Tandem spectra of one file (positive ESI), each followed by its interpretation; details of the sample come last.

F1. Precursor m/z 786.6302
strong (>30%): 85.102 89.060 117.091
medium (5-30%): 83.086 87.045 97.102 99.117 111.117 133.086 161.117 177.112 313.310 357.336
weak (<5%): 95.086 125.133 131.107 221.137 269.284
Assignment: Tentatively CCCCCCCCCCCCCCOCC(C)OCC(C)OCC(C)OCC(C)OCC(C)OCCOCCOCCOCCOCCOCCO or a related isomer (C41H84O12, [M+NH4]+). Likely class: Organooxygen compounds. Confidence 0.51. Eluted at 11.0 min.
Structure candidates for C41H84O12 [M+NH4]+, most likely first: CCCCCCCCCCCCCCOCC(C)OCC(C)OCC(C)OCC(C)OCC(C)OCCOCCOCCOCCOCCOCCO 0.12; other 0.88
Fragment ions: 357.336 C22H45O3+; 313.310 C20H41O2+; 269.284 C18H37O+; 161.117 C8H17O3+; 131.107 C7H15O2+; 125.133 C9H17+; 117.091 C6H13O2+; 111.117 C8H15+; 99.117 C7H15+; 97.102 C7H13+; 87.045 C4H7O2+; 85.102 C6H13+; 83.086 C6H11+

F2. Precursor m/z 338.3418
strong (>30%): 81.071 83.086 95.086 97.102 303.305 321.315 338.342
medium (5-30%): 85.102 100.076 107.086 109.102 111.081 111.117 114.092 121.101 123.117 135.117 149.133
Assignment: Likely formula C22H43NO ([M+H]+, ion C22H44NO+). Likely class: Fatty Acyls. Confidence 0.98. Eluted at 11.0 min.
Fragment ions: 338.342 C22H44NO+ precursor; 321.315 C22H41O+ (loss of NH3); 303.305 C22H39+ (loss of H2O + NH3); 149.133 C11H17+; 135.117 C10H15+; 123.117 C9H15+; 121.101 C9H13+; 114.092 C6H12NO+; 111.117 C8H15+; 111.081 C7H11O+; 109.102 C8H13+; 107.086 C8H11+; 100.076 C5H10NO+; 97.102 C7H13+; 95.086 C7H11+; 85.102 C6H13+; 83.086 C6H11+; 81.071 C6H9+

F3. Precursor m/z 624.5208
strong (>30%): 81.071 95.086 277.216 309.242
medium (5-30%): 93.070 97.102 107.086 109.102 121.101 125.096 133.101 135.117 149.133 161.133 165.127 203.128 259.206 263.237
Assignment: Likely formula C37H66O6 ([M+NH4]+, ion C37H70NO6+). Confidence 0.74. Eluted at 11.0 min.
Fragment ions: 309.242 C19H33O3+; 277.216 C18H29O2+; 263.237 C18H31O+; 259.206 C18H27O+; 203.128 C10H19O4+; 165.127 C11H17O+; 161.133 C12H17+; 149.133 C11H17+; 135.117 C10H15+; 133.101 C10H13+; 125.096 C8H13O+; 121.101 C9H13+; 109.102 C8H13+; 107.086 C8H11+; 97.102 C7H13+; 95.086 C7H11+; 93.070 C7H9+; 81.071 C6H9+

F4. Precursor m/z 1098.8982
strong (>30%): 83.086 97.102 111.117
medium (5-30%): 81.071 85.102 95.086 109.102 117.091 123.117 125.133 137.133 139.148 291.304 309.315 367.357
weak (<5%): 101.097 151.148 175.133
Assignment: By mass alone: 139.148 C10H19+, 137.133 C10H17+, 125.133 C9H17+, 123.117 C9H15+, 117.091 C6H13O2+, 111.117 C8H15+, 109.102 C8H13+, 97.102 C7H13+, 95.086 C7H11+, 85.102 C6H13+, 83.086 C6H11+, 81.071 C6H9+. Eluted at 11.0 min.

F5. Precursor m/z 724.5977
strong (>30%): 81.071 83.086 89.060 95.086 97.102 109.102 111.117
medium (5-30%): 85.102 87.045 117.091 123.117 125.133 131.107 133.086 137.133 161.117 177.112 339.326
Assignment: Ion formula probably C39H82NO10+. Confidence 0.56. Eluted at 11.0 min.
Structure candidates for C39H78O10 [M+NH4]+, most likely first: CCCCCCCCC=CCCCCCCCCOCCOCCOCCOCCOCCOCCOCCOCCOCCOC(C)C (in silico) 0.07; C=CCOCCOCCOCCOCCOCCOCCOCCOCCOCCOCCCCCCCCCCCCCCCCCC 0.06; other 0.87
Fragment ions: 339.326 C22H43O2+; 161.117 C8H17O3+; 137.133 C10H17+; 131.107 C7H15O2+; 125.133 C9H17+; 123.117 C9H15+; 117.091 C6H13O2+; 111.117 C8H15+; 109.102 C8H13+; 97.102 C7H13+; 95.086 C7H11+; 87.045 C4H7O2+; 85.102 C6H13+; 83.086 C6H11+; 81.071 C6H9+

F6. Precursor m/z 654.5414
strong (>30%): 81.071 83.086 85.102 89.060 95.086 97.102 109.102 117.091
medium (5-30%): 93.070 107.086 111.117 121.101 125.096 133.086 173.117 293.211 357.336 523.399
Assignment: By mass alone: 125.096 C8H13O+, 121.101 C9H13+, 117.091 C6H13O2+, 111.117 C8H15+, 109.102 C8H13+, 107.086 C8H11+, 97.102 C7H13+, 95.086 C7H11+, 93.070 C7H9+, 89.060 C4H9O2+, 85.102 C6H13+, 83.086 C6H11+, 81.071 C6H9+. Eluted at 11.0 min.

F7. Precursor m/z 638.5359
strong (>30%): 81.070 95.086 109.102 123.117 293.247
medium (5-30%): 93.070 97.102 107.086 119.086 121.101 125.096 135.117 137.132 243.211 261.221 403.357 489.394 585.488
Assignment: Likely formula C38H68O6 ([M+NH4]+, ion C38H72NO6+). Confidence 0.79. Eluted at 11.1 min.
Fragment ions: 585.488 C38H65O4+ (loss of 2 H2O + NH3); 403.357 C27H47O2+; 293.247 C19H33O2+; 261.221 C18H29O+; 243.211 C18H27+; 137.132 C10H17+; 135.117 C10H15+; 125.096 C8H13O+; 123.117 C9H15+; 121.101 C9H13+; 119.086 C9H11+; 109.102 C8H13+; 107.086 C8H11+; 97.102 C7H13+; 95.086 C7H11+; 93.070 C7H9+; 81.070 C6H9+

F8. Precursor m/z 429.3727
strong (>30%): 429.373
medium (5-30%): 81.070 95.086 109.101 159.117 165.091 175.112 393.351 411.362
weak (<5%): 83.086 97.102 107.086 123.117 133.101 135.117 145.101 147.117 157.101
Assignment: Tentatively CCC(CCC(C)C1CCC2C3C(=O)C=C4CC(O)CCC4(C)C3CCC12C)C(C)C or a related isomer (C29H48O2, [M+H]+). Confidence 0.51. Eluted at 11.1 min.
Structure candidates for C29H48O2 [M+H]+, most likely first: CCC(CCC(C)C1CCC2C3C(=O)C=C4CC(O)CCC4(C)C3CCC12C)C(C)C 0.36; Stigmastane-3,6-dione, CCC(CCC(C)C1CCC2C3CC(=O)C4CC(=O)CCC4(C)C3CCC12C)C(C)C 0.05; CCC(CCC(C)C1CCC2C3C(C=O)=C4CC(O)CCC4(C)C3CCC12C)C(C)C 0.05; CCC(CCC(C)C1CCC2C3C(=O)C(=O)C4CCCCC4(C)C3CCC12C)C(C)C 0.04; CC(C)C(CCO)CCC(C)C1CCC2C3C(=O)C=C4CCCCC4(C)C3CCC12C 0.03; other 0.47
Fragment ions: 429.373 C29H49O2+ precursor; 411.362 C29H47O+ (loss of H2O); 393.351 C29H45+ (loss of 2 H2O); 175.112 C12H15O+; 165.091 C10H13O2+; 159.117 C12H15+; 157.101 C12H13+; 147.117 C11H15+; 145.101 C11H13+; 135.117 C10H15+; 133.101 C10H13+; 123.117 C9H15+; 109.101 C8H13+; 107.086 C8H11+; 97.102 C7H13+; 95.086 C7H11+; 83.086 C6H11+; 81.070 C6H9+

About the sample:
Source: Mus musculus
MS platform: Q Exactive
Preparation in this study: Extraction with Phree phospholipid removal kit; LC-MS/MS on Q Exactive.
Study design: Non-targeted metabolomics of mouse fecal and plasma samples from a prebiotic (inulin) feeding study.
Material: feces
Extract: Phree phospholipid removal kit
Treatment: inulin prebiotic
Data set: Plasma and Fecal Samples
Accession: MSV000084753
